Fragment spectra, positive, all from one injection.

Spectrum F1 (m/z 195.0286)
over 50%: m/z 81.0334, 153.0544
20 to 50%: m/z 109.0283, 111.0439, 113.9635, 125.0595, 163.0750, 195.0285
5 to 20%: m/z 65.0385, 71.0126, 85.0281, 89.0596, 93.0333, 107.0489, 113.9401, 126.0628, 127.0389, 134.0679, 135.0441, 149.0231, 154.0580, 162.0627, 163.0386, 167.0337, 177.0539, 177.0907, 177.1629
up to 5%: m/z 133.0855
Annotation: Best ion formula, uncertain: C9H7O5+. RT = 484 s

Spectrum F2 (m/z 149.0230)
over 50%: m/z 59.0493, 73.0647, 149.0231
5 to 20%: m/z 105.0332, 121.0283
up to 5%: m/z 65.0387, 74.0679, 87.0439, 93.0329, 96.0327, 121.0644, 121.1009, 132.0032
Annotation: Best ion formula, uncertain: C8H5O3+. This scan alone may not settle the call. Some main peaks are unassigned, so the spectrum may be mixed. RT = 494 s

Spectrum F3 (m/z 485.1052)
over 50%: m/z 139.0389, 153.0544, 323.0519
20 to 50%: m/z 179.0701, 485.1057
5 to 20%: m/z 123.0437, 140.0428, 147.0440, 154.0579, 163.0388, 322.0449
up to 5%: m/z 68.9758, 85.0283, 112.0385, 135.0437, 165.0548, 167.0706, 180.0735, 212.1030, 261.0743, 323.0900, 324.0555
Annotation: Likely formula C22H22O11 ([M+Na]+, ion C22H22NaO11+). (p = 0.79). RT = 489 s.
Peak formulas, by exact mass: m/z 485.1057 C22H22NaO11+ (precursor) | m/z 323.0519 C16H12NaO6+ loss of C6H10O5 | m/z 322.0449 C16H11NaO6+• | m/z 179.0701 C10H11O3+ | m/z 163.0388 C9H7O3+ | m/z 153.0544 C8H9O3+ | m/z 147.0440 C9H7O2+ | m/z 139.0389 C7H7O3+ | m/z 123.0437 C7H7O2+

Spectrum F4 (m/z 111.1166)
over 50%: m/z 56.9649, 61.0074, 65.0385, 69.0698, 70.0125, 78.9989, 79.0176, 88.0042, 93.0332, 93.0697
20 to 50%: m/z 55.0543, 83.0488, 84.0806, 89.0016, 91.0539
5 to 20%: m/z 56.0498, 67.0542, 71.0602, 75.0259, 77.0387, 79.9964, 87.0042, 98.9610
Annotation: Losses from the precursor: C3H6 to 69.0698, C4H8 to 55.0543. Fragments with one fitting formula: 69.0698 C5H9+, 67.0542 C5H7+, 55.0543 C4H7+. No confident formula. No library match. RT = 489 s

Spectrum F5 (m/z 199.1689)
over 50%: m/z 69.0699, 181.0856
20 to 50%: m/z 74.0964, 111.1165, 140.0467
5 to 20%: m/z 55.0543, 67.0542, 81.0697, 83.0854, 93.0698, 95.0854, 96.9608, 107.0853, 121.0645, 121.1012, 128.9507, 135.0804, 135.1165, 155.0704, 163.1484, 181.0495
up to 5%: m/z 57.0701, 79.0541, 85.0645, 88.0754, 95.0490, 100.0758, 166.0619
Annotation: Likely formula C12H22O2 ([M+H]+, ion C12H23O2+). (p = 0.85). RT = 486 s.
Peak formulas, by exact mass: m/z 163.1484 C12H19+ loss of 2 H2O | m/z 135.1165 C10H15+ loss of C2H8O2 | m/z 121.1012 C9H13+ loss of C3H10O2 | m/z 111.1165 C8H15+ loss of C4H8O2 | m/z 107.0853 C8H11+ loss of C4H12O2 | m/z 95.0854 C7H11+ loss of C5H12O2 | m/z 95.0490 C6H7O+ loss of C6H16O | m/z 93.0698 C7H9+ loss of C5H14O2 | m/z 85.0645 C5H9O+ loss of C7H14O | m/z 83.0854 C6H11+ loss of C6H12O2 | m/z 81.0697 C6H9+ loss of C6H14O2 | m/z 79.0541 C6H7+ loss of C6H16O2 | m/z 69.0699 C5H9+ loss of C7H14O2 | m/z 67.0542 C5H7+ loss of C7H16O2 | m/z 57.0701 C4H9+ loss of C8H14O2 | m/z 55.0543 C4H7+ loss of C8H16O2

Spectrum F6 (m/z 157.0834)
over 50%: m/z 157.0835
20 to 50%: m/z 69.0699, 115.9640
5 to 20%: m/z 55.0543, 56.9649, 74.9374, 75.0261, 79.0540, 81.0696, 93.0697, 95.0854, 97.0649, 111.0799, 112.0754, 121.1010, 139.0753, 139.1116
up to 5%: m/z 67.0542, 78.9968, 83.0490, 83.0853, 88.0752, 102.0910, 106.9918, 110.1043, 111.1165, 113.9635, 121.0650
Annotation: Composition C6H14NaO3+; not identified further. Another ion of the same compound would help confirm this. RT = 484 s

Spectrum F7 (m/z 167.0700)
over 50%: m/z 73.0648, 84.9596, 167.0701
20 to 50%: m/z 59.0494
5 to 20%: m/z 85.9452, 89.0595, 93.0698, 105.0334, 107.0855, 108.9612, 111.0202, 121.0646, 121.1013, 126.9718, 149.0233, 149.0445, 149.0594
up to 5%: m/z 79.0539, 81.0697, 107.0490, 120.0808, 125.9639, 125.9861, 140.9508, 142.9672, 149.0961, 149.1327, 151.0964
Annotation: Likely formula C9H10O3 ([M+H]+, ion C9H11O3+). RT = 497 s

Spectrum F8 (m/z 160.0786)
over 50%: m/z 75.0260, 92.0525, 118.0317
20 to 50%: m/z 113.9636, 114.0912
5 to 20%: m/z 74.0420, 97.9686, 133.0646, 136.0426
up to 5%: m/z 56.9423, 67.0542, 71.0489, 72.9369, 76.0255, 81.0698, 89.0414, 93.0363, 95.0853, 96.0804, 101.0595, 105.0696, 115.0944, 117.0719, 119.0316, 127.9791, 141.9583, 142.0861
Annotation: Best ion formula, uncertain: C7H14NOS+. (p = 0.57). RT = 493 s.
Peak formulas, by exact mass: m/z 118.0317 C4H8NOS+ loss of C3H6 | m/z 114.0912 C6H12NO+ loss of CH2S | m/z 95.0853 C7H11+ loss of H3NOS | m/z 93.0363 C3H9OS+ loss of C4H5N | m/z 92.0525 C3H10NS+ loss of C4H4O | m/z 75.0260 C3H7S+ loss of C4H7NO

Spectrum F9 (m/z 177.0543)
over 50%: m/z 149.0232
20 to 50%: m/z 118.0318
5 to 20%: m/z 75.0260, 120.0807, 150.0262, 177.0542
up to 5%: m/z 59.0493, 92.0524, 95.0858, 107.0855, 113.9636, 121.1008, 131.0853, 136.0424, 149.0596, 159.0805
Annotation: [M+H-H2O]+ of C10H10O4; probably Monoethyl phthalate, CCOC(=O)c1ccccc1C(=O)O or a near isomer. (p = 0.89). RT = 497 s.
Peak formulas, by exact mass: m/z 177.0542 C10H9O3+ (precursor) | m/z 149.0232 C8H5O3+ loss of C2H4
Ranked candidates for C10H10O4 [M+H-H2O]+: Monoethyl phthalate, CCOC(=O)c1ccccc1C(=O)O, p=0.31 | none of these, p=0.69

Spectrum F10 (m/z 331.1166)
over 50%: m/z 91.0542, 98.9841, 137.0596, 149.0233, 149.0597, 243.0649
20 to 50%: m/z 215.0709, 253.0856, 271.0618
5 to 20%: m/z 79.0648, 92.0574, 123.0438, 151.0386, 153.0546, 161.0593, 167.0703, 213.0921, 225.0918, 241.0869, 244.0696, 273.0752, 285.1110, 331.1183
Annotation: Likely formula C18H18O6 ([M+H]+, ion C18H19O6+). (p = 0.84). RT = 501 s.
Peak formulas, by exact mass: m/z 331.1183 C18H19O6+ (precursor) | m/z 285.1110 C17H17O4+ loss of CH2O2 | m/z 273.0752 C15H13O5+ loss of C3H6O | m/z 253.0856 C16H13O3+ loss of C2H6O3 | m/z 243.0649 C14H11O4+ loss of C4H8O2 | m/z 215.0709 C13H11O3+ loss of C5H8O3 | m/z 167.0703 C9H11O3+ loss of C9H8O3 | m/z 161.0593 C10H9O2+ loss of C8H10O4 | m/z 153.0546 C8H9O3+ loss of C10H10O3 | m/z 151.0386 C8H7O3+ loss of C10H12O3 | m/z 149.0597 C9H9O2+ loss of C9H10O4 | m/z 149.0233 C8H5O3+ loss of C10H14O3 | m/z 137.0596 C8H9O2+ loss of C10H10O4 | m/z 123.0438 C7H7O2+ | m/z 91.0542 C7H7+

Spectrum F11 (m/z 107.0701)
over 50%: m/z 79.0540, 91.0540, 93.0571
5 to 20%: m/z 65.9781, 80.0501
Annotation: Composition C4H11O3+; not identified further. This scan alone may not settle the call. Some main peaks are unassigned, so the spectrum may be mixed. RT = 497 s

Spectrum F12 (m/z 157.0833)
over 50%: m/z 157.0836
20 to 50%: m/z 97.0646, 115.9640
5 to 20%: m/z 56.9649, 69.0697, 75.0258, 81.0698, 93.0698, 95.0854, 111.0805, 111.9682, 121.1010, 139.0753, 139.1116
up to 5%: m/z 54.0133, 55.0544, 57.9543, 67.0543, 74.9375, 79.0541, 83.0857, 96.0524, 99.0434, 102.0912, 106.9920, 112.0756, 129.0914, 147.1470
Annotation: Composition C6H14NaO3+; not identified further. Another ion of the same compound would help confirm this. RT = 495 s

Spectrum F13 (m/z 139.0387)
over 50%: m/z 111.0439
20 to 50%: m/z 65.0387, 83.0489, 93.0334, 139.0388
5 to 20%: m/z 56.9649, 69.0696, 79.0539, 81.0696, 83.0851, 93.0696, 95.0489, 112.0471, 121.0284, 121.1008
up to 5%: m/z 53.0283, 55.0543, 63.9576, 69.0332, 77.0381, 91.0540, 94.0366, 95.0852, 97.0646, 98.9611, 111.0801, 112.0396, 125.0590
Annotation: [M+H]+ of C7H6O3; best candidate, uncertain: 3,4-Dihydroxybenzaldehyde, O=Cc1ccc(O)c(O)c1. (p = 0.60). RT = 491 s.
Peak formulas, by exact mass: m/z 139.0388 C7H7O3+ (precursor) | m/z 121.0284 C7H5O2+ loss of H2O | m/z 111.0439 C6H7O2+ loss of CO | m/z 95.0489 C6H7O+ loss of CO2 | m/z 93.0334 C6H5O+ loss of CH2O2 | m/z 83.0489 C5H7O+ loss of C2O2 | m/z 65.0387 C5H5+ loss of C2H2O3
Ranked candidates for C7H6O3 [M+H]+: 3,4-Dihydroxybenzaldehyde, O=Cc1ccc(O)c(O)c1, p=0.60 | 2,3-Dihydroxybenzaldehyde, O=Cc1cccc(O)c1O, p=0.06 | 2,5-Dihydroxybenzaldehyde, O=Cc1cc(O)ccc1O, p=0.04 | none of these, p=0.30

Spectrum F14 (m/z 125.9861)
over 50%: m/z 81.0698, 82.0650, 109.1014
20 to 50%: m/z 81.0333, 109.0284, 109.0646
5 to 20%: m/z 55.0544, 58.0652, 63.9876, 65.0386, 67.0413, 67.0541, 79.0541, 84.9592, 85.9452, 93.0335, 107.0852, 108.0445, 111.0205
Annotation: No confident formula. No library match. RT = 499 s

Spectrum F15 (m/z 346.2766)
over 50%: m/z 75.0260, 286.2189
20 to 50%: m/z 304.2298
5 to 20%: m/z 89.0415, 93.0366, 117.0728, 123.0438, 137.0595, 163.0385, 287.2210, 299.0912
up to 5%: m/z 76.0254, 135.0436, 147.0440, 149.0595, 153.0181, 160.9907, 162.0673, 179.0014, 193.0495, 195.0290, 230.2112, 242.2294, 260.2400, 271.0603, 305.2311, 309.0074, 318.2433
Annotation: Losses from the precursor: C3H6 to 304.2298. Fragments with one fitting formula: 123.0438 C7H7O2+. Tentative formulas, best first: C19H40NO2S+ 0.12. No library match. RT = 488 s

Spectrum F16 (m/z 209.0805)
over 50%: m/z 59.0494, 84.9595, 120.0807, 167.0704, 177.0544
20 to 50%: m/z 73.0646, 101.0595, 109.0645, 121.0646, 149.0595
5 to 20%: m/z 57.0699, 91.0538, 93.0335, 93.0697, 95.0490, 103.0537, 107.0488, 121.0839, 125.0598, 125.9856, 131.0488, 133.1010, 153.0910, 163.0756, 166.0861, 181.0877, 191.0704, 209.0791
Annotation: Losses from the precursor: H2O to 191.0704, CH4O to 177.0544, C2H2O to 167.0704, C2H4O2 to 149.0595. Fragments with one fitting formula: 167.0704 C9H11O3+, 153.0910 C9H13O2+, 133.1010 C10H13+, 125.0598 C7H9O2+, 121.0646 C8H9O+, 109.0645 C7H9O+, 107.0488 C7H7O+, 103.0537 C8H7+, 101.0595 C5H9O2+, 95.0490 C6H7O+, 93.0697 C7H9+, 93.0335 C6H5O+, 91.0538 C7H7+, 73.0646 C4H9O+, 59.0494 C3H7O+, 57.0699 C4H9+. No confident formula. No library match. RT = 499 s

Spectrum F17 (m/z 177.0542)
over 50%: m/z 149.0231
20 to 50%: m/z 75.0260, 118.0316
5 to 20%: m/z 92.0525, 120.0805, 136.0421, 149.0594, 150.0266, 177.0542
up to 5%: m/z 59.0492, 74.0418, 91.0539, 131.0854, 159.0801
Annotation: [M+H-H2O]+ of C10H10O4; probably Monoethyl phthalate, CCOC(=O)c1ccccc1C(=O)O or a near isomer. (p = 0.89). RT = 487 s.
Peak formulas, by exact mass: m/z 177.0542 C10H9O3+ (precursor) | m/z 149.0594 C9H9O2+ loss of CO | m/z 149.0231 C8H5O3+ loss of C2H4
Ranked candidates for C10H10O4 [M+H-H2O]+: Monoethyl phthalate, CCOC(=O)c1ccccc1C(=O)O, p=0.31 | none of these, p=0.69

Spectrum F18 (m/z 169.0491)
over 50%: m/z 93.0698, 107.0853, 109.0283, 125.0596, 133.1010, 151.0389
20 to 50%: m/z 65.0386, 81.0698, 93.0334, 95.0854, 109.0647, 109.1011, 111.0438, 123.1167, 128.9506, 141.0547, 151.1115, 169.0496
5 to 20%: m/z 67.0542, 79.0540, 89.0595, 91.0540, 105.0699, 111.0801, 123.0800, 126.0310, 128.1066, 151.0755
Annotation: Likely formula C8H8O4 ([M+H]+, ion C8H9O4+). (p = 0.94). RT = 491 s.
Peak formulas, by exact mass: m/z 169.0496 C8H9O4+ (precursor) | m/z 151.0389 C8H7O3+ loss of H2O | m/z 141.0547 C7H9O3+ loss of CO | m/z 125.0596 C7H9O2+ loss of CO2 | m/z 111.0438 C6H7O2+ loss of C2H2O2 | m/z 109.0283 C6H5O2+ loss of C2H4O2 | m/z 93.0334 C6H5O+ loss of C2H4O3 | m/z 91.0540 C7H7+ loss of CH2O4 | m/z 81.0698 C6H9+ loss of C2O4 | m/z 79.0540 C6H7+ loss of C2H2O4 | m/z 67.0542 C5H7+ loss of C3H2O4 | m/z 65.0386 C5H5+ loss of C3H4O4

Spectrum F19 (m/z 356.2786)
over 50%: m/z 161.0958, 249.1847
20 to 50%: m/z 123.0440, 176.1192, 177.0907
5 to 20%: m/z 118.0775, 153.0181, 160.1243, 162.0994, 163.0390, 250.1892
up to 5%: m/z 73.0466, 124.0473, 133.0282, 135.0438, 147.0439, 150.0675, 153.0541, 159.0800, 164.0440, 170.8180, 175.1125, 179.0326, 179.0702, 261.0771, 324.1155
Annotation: [M+NH4]+ of C20H34O4; best candidate, uncertain: 1,4-bis(2-tert-butylperoxypropan-2-yl)benzene, CC(C)(C)OOC(C)(C)c1ccc(C(C)(C)OOC(C)(C)C)cc1. (p = 0.55). RT = 492 s.
Peak formulas, by exact mass: m/z 177.0907 C11H13O2+ loss of C9H25NO2 | m/z 176.1192 C12H16O+• | m/z 175.1125 C12H15O+ loss of C8H23NO3 | m/z 161.0958 C11H13O+ loss of C9H25NO3 | m/z 159.0800 C11H11O+ loss of C9H27NO3 | m/z 123.0440 C7H7O2+ | m/z 118.0775 C9H10+•
Ranked candidates for C20H34O4 [M+NH4]+: 1,4-bis(2-tert-butylperoxypropan-2-yl)benzene, CC(C)(C)OOC(C)(C)c1ccc(C(C)(C)OOC(C)(C)C)cc1, p=0.55 | none of these, p=0.45

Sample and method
Listed for the study as a whole: Bacteria, Fungi
Acquired on: Q Exactive Plus
Extract: 50% methanol soak
Material: wood shavings extract
Method: reverse phase LC-MS/MS, Q Exactive Plus
Dataset: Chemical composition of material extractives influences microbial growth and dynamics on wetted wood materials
